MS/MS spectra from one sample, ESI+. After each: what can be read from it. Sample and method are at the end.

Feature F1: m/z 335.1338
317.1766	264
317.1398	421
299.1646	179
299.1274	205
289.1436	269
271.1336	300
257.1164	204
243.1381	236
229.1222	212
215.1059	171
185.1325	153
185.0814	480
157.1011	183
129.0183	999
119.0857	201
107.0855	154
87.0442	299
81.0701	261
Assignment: Tentative composition C14H23O9+. Another ion of the same compound would help confirm this. (p = 0.82). It comes off at 5.6 min.
Assigned peaks: 81.0701 = C6H9+; 87.0442 = C4H7O2+; 107.0855 = C8H11+; 119.0857 = C9H11+; 129.0183 = C5H5O4+; 157.1011 = C12H13+; 185.0814 = C9H13O4+

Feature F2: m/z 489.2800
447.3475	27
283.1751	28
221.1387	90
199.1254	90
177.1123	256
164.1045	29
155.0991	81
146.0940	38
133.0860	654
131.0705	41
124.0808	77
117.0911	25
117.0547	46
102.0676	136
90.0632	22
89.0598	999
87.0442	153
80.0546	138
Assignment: Low-mass fragments fit 133.0860 C6H13O3+, 89.0598 C4H9O2+, 87.0442 C4H7O2+. It comes off at 5.5 min.

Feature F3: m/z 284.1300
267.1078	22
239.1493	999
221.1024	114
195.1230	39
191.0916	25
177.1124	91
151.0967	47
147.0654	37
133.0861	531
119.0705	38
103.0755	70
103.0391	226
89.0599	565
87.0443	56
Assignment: Low-mass fragments fit 133.0861 C6H13O3+, 103.0755 C5H11O2+, 103.0391 C4H7O3+, 89.0599 C4H9O2+, 87.0443 C4H7O2+. It comes off at 2.4 min.

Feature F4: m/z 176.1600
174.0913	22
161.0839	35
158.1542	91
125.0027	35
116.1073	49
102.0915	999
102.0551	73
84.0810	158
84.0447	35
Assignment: No annotation. It comes off at 2.6 min.

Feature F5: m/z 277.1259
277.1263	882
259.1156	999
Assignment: Ion C10H22NaO7+, likely [M+Na]+ of C10H22O7; structure open. Another ion of the same compound would help confirm this. (p = 0.77). It comes off at 2.2 min.
Assigned peaks: 259.1156 = C10H20NaO6+ loss of H2O; 277.1263 = C10H22NaO7+ precursor

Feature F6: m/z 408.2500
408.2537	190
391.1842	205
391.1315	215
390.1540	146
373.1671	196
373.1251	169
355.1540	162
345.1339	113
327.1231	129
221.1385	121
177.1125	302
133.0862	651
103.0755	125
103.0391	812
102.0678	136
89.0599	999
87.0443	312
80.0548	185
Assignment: Tentative composition C21H34N3O5+. The call may need more than this one scan. (p = 0.59). It comes off at 5.2 min.
Assigned peaks: 87.0443 = C4H7O2+; 103.0391 = C4H7O3+; 103.0755 = C5H11O2+; 408.2537 = C21H34N3O5+ precursor

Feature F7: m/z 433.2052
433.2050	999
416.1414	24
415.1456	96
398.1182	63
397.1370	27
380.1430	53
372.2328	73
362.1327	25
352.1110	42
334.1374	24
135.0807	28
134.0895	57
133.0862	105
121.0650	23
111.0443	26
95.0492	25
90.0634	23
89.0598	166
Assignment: The ion is C18H34NaO10+. Another ion of the same compound would help confirm this. It comes off at 3.5 min.

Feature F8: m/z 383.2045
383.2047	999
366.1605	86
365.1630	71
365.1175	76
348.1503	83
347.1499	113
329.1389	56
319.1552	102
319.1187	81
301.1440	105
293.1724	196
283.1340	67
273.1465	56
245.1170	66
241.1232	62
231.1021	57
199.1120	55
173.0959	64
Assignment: No annotation. It comes off at 4.8 min.

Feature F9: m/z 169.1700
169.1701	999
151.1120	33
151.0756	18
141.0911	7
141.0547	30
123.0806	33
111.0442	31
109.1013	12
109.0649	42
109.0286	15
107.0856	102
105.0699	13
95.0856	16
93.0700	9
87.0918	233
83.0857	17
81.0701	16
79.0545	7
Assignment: Low-mass fragments fit 109.1013 C8H13+, 95.0856 C7H11+, 87.0918 C4H11N2+, 83.0857 C6H11+, 81.0701 C6H9+. Ranked ion formulas (unconfirmed): C10H21N2+ (37% of fragment height). It comes off at 3.5 min.

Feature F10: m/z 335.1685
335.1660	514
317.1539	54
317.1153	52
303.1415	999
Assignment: Precursor loses CH4O to 303.1415. Ranked ion formulas (unconfirmed): C19H27O3S+ (56% of fragment height). It comes off at 3.1 min.

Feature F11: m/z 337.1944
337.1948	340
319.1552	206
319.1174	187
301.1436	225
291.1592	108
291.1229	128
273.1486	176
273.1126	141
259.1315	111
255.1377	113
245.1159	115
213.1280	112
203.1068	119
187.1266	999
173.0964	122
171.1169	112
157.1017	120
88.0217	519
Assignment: Low-mass fragments fit 171.1169 C13H15+, 157.1017 C12H13+. Ranked ion formulas (unconfirmed): C18H29N2O2S+ (53% of fragment height). It comes off at 5.2 min.

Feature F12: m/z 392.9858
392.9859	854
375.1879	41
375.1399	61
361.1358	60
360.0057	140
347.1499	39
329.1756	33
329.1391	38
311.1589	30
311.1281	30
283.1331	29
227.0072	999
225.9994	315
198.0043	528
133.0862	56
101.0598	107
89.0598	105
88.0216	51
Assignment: Low-mass fragments fit 133.0862 C6H13O3+, 101.0598 C5H9O2+, 89.0598 C4H9O2+. It comes off at 5.8 min.

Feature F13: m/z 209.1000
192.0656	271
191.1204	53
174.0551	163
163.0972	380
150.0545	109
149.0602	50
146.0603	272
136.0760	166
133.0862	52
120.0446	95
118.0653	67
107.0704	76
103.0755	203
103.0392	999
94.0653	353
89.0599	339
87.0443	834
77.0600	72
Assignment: Unknown. It comes off at 1.6 min.

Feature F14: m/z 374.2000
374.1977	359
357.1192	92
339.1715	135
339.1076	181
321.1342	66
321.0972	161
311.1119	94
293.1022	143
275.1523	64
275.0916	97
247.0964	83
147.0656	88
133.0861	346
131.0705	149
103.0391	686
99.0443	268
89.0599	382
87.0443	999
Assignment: Low-mass fragments fit 147.0656 C6H11O4+, 133.0861 C6H13O3+, 131.0705 C6H11O3+, 103.0391 C4H7O3+, 99.0443 C5H7O2+, 89.0599 C4H9O2+, 87.0443 C4H7O2+. Ranked ion formulas (unconfirmed): C18H32NO5S+ (57% of fragment height). It comes off at 3.1 min.

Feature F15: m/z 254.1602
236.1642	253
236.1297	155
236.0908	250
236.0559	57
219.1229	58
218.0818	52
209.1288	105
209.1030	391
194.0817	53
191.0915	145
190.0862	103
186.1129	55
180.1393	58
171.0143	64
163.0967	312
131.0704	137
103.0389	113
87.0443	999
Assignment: Ion C10H24NO6+, likely [M+NH4]+ of C10H20O6; structure open. (p = 0.75). It comes off at 1.9 min.
Assigned peaks: 87.0443 = C4H7O2+; 103.0389 = C4H7O3+; 131.0704 = C6H11O3+; 163.0967 = C7H15O4+ loss of C3H9NO2; 186.1129 = C9H16NO3+ loss of CH8O3; 191.0915 = C8H15O5+ loss of C2H9NO; 209.1030 = C8H17O6+ loss of C2H7N; 219.1229 = C10H19O5+ loss of H2O + NH3

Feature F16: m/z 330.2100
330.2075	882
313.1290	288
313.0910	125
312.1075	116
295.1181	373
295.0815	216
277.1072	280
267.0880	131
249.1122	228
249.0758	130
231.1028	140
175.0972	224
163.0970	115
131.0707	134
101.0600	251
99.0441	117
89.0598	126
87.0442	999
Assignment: Low-mass fragments fit 131.0707 C6H11O3+, 101.0600 C5H9O2+, 99.0441 C5H7O2+, 89.0598 C4H9O2+, 87.0442 C4H7O2+. It comes off at 3.1 min.

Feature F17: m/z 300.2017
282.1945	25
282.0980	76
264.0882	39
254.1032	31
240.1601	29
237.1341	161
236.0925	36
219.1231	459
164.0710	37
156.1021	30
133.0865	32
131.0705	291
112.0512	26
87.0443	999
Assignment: [M+NH4]+ of C12H26O7; best candidate, uncertain: Hexaethylene glycol, OCCOCCOCCOCCOCCOCCO. (p = 0.59). It comes off at 2.1 min.
Chance of each structure for C12H26O7 [M+NH4]+: Hexaethylene glycol, OCCOCCOCCOCCOCCOCCO 0.59; none of these 0.41
Assigned peaks: 87.0443 = C4H7O2+; 131.0705 = C6H11O3+; 219.1231 = C10H19O5+ loss of C2H11NO2; 237.1341 = C10H21O6+ loss of C2H9NO

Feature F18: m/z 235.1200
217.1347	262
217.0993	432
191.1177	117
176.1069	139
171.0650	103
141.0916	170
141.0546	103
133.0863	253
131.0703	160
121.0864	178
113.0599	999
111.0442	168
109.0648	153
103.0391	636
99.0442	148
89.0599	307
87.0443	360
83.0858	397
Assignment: Low-mass fragments fit 141.0916 C8H13O2+, 133.0863 C6H13O3+, 121.0864 C5H13O3+, 113.0599 C6H9O2+, 99.0442 C5H7O2+, 89.0599 C4H9O2+, 87.0443 C4H7O2+, 83.0858 C6H11+. It comes off at 2.5 min.

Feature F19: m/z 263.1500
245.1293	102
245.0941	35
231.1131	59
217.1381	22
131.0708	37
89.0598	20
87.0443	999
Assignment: Low-mass fragments fit 87.0443 C4H7O2+. Ranked ion formulas (unconfirmed): C12H23O6+ (61% of fragment height). It comes off at 2.5 min.

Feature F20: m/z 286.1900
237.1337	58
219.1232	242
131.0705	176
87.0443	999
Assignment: No confident match or formula. It comes off at 2.6 min.

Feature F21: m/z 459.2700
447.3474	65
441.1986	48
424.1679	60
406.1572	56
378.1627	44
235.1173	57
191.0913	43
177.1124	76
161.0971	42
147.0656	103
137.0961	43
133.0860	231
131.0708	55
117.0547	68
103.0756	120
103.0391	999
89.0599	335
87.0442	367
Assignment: Low-mass fragments fit 147.0656 C6H11O4+, 133.0860 C6H13O3+, 131.0708 C6H11O3+, 117.0547 C5H9O3+, 103.0756 C5H11O2+, 103.0391 C4H7O3+, 89.0599 C4H9O2+, 87.0442 C4H7O2+. Ranked ion formulas (unconfirmed): C22H39N2O8+ (79% of fragment height). It comes off at 5.5 min.

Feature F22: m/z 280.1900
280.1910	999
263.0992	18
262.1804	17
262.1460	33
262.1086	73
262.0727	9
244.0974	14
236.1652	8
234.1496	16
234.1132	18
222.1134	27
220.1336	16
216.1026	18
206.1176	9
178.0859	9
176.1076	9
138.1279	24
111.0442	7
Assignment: Tentative composition C16H26NO3+. A better scan would help confirm this. It comes off at 2.2 min.

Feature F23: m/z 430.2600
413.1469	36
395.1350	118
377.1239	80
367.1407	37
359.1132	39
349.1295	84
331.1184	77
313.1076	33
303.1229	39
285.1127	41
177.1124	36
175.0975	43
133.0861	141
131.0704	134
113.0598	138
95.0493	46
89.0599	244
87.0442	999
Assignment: Low-mass fragments fit 133.0861 C6H13O3+, 131.0704 C6H11O3+, 113.0598 C6H9O2+, 89.0599 C4H9O2+, 87.0442 C4H7O2+. Ranked ion formulas (unconfirmed): C25H36NO5+ (63% of fragment height). It comes off at 3.6 min.

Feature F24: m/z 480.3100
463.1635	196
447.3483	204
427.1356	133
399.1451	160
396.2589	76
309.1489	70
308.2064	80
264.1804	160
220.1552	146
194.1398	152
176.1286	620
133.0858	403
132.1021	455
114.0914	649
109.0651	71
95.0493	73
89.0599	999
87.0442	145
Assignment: Low-mass fragments fit 133.0858 C6H13O3+, 132.1021 C6H14NO2+, 114.0914 C6H12NO+, 109.0651 C7H9O+, 95.0493 C6H7O+, 89.0599 C4H9O2+, 87.0442 C4H7O2+. Ranked ion formulas (unconfirmed): C23H47NO7P+ (71% of fragment height). It comes off at 4.8 min.

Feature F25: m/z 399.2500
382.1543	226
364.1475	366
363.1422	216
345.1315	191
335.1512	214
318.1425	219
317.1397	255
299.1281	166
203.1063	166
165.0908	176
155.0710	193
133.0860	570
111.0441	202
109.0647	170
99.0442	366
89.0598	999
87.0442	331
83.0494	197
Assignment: Low-mass fragments fit 155.0710 C8H11O3+, 133.0860 C6H13O3+, 111.0441 C6H7O2+, 109.0647 C7H9O+, 99.0442 C5H7O2+, 89.0598 C4H9O2+, 87.0442 C4H7O2+, 83.0494 C5H7O+. It comes off at 4.9 min.

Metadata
Source given for the study: environmental samples
Instrument: Q Exactive
Study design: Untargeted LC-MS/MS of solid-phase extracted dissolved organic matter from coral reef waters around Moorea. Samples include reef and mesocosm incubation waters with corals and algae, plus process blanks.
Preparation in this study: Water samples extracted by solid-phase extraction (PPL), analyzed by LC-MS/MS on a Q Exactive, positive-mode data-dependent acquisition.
Extract: solid-phase extraction (PPL)
Material: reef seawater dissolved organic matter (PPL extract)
Setting: coral reef, Moorea
Data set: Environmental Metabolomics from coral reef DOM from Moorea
